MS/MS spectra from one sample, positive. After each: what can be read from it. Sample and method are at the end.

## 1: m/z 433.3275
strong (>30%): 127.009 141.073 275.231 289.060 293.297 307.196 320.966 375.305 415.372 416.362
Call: Ion formula probably C27H45O4+. A better scan would help confirm this. Much of the strong signal is not assigned to this ion. It comes off at 4572 s.

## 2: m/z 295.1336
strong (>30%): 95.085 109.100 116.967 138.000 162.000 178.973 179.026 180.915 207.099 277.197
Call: Fragments with one fitting formula: 109.100 C8H13+, 95.085 C7H11+. Formula: undetermined. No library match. It comes off at 4573 s.

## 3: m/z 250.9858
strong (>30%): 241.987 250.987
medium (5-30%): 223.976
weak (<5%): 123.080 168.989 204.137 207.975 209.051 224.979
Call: Reads as inorganic or metal-containing ion. It comes off at 4578 s.

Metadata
Organism: Homo sapiens
MS platform: LTQ Orbitrap Velos
Material: Calu-3 2B4 cells
Method: lipidomics, positive mode
Treatment: icMERS-CoV infection
Time: 18 hours
Project: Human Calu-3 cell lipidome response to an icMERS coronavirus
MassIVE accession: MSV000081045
